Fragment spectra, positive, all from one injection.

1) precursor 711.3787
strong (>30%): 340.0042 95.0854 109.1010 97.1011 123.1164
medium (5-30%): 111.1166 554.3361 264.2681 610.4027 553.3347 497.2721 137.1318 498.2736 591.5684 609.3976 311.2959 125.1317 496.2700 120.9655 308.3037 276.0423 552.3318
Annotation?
Low-mass fragments fit 137.1318 C10H17+, 125.1317 C9H17+, 123.1164 C9H15+, 111.1166 C8H15+, 109.1010 C8H13+, 97.1011 C7H13+, 95.0854 C7H11+. tR 60.6 min.

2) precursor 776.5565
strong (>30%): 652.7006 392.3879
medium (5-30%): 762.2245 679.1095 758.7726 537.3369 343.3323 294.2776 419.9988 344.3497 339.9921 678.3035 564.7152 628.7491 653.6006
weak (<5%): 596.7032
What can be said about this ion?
Tentative composition C45H79NO7P+. tR 60.6 min.

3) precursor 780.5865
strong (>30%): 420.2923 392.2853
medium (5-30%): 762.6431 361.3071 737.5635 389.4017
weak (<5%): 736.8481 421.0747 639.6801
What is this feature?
Tentative composition C45H83NO7P+. A better scan would help confirm this. Confidence 0.73. tR 60.7 min.

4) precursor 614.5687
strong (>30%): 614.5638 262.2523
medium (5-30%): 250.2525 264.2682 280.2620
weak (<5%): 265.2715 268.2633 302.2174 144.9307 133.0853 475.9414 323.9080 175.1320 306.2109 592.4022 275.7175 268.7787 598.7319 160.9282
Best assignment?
Formula candidates: C37H76NO5+ (score 0.86, explains 60%). Under C37H76NO5+: fragments: 280.2620 C18H34NO+, 268.2633 C17H34NO+, 264.2682 C18H34N+, 262.2523 C18H32N+, 250.2525 C17H32N+. tR 60.7 min.

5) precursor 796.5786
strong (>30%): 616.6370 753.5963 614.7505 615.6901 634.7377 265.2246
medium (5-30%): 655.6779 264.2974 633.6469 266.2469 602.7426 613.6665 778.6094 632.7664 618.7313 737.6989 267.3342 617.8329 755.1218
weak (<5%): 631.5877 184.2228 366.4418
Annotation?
Tentative composition C43H84NNaO8P+. A better scan would help confirm this. Some main peaks are unassigned, so the spectrum may be mixed. tR 60.8 min.

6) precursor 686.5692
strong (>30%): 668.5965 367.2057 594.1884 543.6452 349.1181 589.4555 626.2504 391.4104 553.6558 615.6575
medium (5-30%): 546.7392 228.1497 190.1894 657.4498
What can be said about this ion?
The ion is C43H76NO5+. A better scan would help confirm this. tR 60.8 min.

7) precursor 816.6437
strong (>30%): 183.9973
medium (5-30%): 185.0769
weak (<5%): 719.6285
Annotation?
Tentative composition C46H91NO8P+. Some main peaks are unassigned, so the spectrum may be mixed. tR 60.8 min.

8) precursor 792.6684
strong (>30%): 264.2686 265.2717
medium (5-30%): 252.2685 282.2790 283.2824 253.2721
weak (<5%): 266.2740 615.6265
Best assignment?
A weak lead: HexCer 42:2;O2, C48H91NO8, [M+H-H2O]+. Confidence 0.70. tR 60.8 min.
Peak formulas, by exact mass: 282.2790 C18H36NO+; 264.2686 C18H34N+; 252.2685 C17H34N+

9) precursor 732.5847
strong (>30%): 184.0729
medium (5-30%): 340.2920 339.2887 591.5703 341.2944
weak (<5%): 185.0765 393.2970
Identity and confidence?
Tentative composition C41H83NO7P+. Likely class: Glycerophospholipids. Confidence 0.81. tR 60.8 min.
Peak formulas, by exact mass: 591.5703 C39H75O3+; 339.2887 C21H39O3+; 184.0729 C5H15NO4P+

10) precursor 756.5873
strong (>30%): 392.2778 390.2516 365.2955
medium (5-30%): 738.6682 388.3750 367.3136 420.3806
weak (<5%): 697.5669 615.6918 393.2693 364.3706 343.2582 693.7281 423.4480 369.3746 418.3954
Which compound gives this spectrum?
Probably PE O-38:3, C43H82NO7P, as [M+H]+. Confidence 0.71. tR 60.9 min.
Peak formulas, by exact mass: 392.2778 C23H38NO4+

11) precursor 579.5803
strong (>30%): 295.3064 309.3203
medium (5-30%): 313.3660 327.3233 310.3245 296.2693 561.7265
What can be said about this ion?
The ion is C37H75N2O2+. A better scan would help confirm this. Some main peaks are unassigned, so the spectrum may be mixed. tR 60.9 min.

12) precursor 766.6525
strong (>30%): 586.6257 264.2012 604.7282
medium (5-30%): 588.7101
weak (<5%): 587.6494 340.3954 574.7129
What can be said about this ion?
A weak lead: HexCer 40:1;O2, C46H89NO8, [M+H-H2O]+. Confidence 0.55. tR 60.9 min.
Peak formulas, by exact mass: 586.6257 C41H80N+

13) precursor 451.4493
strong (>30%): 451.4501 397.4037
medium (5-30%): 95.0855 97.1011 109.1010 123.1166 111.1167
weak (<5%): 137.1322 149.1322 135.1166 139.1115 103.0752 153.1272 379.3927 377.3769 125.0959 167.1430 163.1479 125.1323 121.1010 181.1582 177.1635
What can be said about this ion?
Tentative composition C30H59O2+. This ion alone may not settle the call. Confidence 0.52. tR 61.0 min.
Peak formulas, by exact mass: 451.4501 precursor; 397.4037 C26H53O2+ (loss of C4H6); 379.3927 C26H51O+ (loss of C4H8O); 377.3769 C26H49O+ (loss of C4H10O); 181.1582 C12H21O+; 167.1430 C11H19O+; 163.1479 C12H19+; 153.1272 C10H17O+; 149.1322 C11H17+; 139.1115 C9H15O+; 137.1322 C10H17+; 135.1166 C10H15+; 125.1323 C9H17+; 125.0959 C8H13O+; 123.1166 C9H15+; 121.1010 C9H13+; 111.1167 C8H15+; 109.1010 C8H13+; 103.0752 C5H11O2+; 97.1011 C7H13+; 95.0855 C7H11+

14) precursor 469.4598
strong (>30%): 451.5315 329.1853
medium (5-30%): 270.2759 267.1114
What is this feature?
Tentative composition C30H61O3+. A better scan would help confirm this. tR 61.0 min.

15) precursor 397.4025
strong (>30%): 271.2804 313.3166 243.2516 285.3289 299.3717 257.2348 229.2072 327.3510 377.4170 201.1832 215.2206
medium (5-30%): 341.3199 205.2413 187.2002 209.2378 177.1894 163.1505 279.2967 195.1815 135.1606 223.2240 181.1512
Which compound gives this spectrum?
Tentative composition C26H53O2+. A better scan would help confirm this. Some main peaks are unassigned, so the spectrum may be mixed. tR 61.0 min.

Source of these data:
Species: Mus musculus
Mass spectrometer: LTQ Orbitrap Velos
Study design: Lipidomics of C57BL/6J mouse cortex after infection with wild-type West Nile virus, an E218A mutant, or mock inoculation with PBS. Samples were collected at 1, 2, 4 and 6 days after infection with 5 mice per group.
Extract: MPLEx chloroform/methanol, lipid phase
Material: brain cortex
Treatment: mock (PBS)
Strain: C57BL/6J
Time: 1 days
Method: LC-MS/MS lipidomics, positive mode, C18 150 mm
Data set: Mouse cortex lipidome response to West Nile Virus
